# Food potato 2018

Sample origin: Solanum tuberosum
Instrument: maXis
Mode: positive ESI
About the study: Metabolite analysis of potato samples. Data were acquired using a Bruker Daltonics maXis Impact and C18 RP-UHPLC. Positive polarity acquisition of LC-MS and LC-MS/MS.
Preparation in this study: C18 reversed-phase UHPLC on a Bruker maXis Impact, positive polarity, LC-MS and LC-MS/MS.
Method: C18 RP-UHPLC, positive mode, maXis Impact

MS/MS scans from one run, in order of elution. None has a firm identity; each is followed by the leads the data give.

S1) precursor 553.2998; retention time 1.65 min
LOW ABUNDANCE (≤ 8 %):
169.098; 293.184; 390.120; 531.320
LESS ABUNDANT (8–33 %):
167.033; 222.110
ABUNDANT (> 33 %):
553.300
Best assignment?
[M+Na]+ of C28H42N4O6, probably Kukoamine A, O=C(CCc1ccc(O)c(O)c1)NCCCNCCCCNCCCNC(=O)CCc1ccc(O)c(O)c1. Class: Phenols. Another ion of the same compound would help confirm this. Confidence 0.76.
Peak formulas, by exact mass: 222.110 C10H17NNaO3+; 553.300 C28H42N4NaO6+ precursor

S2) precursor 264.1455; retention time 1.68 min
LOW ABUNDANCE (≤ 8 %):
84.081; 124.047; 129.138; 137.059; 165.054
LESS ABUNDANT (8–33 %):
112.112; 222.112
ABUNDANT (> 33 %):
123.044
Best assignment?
Formula candidates: C12H18N5O2+ (score 0.64, explains 89%). The first would be C12H17N5O2 as [M+H]+. Assuming C12H18N5O2+: peaks explained: 123.044 C7H7O2+, 112.112 C7H14N+. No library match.

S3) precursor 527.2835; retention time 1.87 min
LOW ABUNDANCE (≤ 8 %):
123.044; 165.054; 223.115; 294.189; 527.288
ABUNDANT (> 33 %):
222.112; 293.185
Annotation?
Tentative composition C28H39N4O6+. Confidence 0.72.
Peak formulas, by exact mass: 165.054 C9H9O3+; 222.112 C12H16NO3+; 293.185 C16H25N2O3+; 527.288 C28H39N4O6+ precursor

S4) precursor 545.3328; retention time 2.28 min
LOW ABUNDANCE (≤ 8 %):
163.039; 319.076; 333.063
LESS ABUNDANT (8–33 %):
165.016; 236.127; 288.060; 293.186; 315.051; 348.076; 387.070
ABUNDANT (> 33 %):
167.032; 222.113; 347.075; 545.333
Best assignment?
C29H45N4O6+; most likely C29H44N4O6 as [M+H]+. No structure assigned. Class: Phenols. A better scan would help confirm this. Confidence 0.90.
Peak formulas, by exact mass: 163.039 C9H7O3+; 222.113 C12H16NO3+; 236.127 C13H18NO3+; 288.060 C13H10N3O5+; 293.186 C16H25N2O3+; 545.333 C29H45N4O6+ precursor

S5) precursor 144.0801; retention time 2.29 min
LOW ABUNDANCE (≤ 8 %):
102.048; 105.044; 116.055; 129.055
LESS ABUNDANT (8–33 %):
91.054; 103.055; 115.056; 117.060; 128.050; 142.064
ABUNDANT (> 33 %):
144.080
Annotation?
The ion is C10H10N+. A better scan would help confirm this.

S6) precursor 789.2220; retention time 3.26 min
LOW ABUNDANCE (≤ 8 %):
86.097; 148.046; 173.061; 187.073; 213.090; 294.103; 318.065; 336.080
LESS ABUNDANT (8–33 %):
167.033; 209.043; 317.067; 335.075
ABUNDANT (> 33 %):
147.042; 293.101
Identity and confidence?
The ion is C37H41O19+. Class: Flavonoids. Confidence 0.99.
Peak formulas, by exact mass: 167.033 C8H7O4+; 209.043 C10H9O5+; 213.090 C14H13O2+; 293.101 C15H17O6+; 317.067 C16H13O7+; 335.075 C16H15O8+

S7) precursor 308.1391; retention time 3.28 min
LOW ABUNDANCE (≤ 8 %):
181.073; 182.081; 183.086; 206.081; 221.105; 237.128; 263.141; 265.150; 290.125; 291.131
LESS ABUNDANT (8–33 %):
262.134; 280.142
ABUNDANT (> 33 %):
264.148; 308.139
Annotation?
Neutral losses: CO2 to 264.148, CH2O2 to 262.134. Formula candidates: C18H18N3O2+ (score 0.93, explains 49%). The first would be C18H17N3O2 as [M+H]+. Assuming C18H18N3O2+: assigned ions: 280.142 C17H18N3O+, 264.148 C17H18N3+, 262.134 C17H16N3+, 237.128 C17H17O+. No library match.

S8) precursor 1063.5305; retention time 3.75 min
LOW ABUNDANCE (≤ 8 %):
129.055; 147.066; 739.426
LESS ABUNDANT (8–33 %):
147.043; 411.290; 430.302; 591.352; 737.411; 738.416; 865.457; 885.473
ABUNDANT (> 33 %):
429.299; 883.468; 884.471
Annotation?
C51H83O23+; most likely C51H84O24 as [M+H-H2O]+. No structure assigned. Class: Steroids and steroid derivatives. A better scan would help confirm this. Confidence 0.86.
Peak formulas, by exact mass: 129.055 C6H9O3+; 147.043 C9H7O2+; 147.066 C6H11O4+; 411.290 C27H39O3+; 429.299 C27H41O4+; 591.352 C33H51O9+; 738.416 C39H62O13+•; 739.426 C39H63O13+; 883.468 C45H71O17+; 884.471 C45H72O17+•

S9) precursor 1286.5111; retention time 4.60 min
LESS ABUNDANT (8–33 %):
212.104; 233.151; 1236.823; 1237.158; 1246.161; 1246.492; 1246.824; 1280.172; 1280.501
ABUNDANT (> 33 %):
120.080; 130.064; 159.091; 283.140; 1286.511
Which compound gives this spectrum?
Fragments with one fitting formula: 159.091 C10H11N2+, 130.064 C9H8N+, 120.080 C8H10N+. No confident formula. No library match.
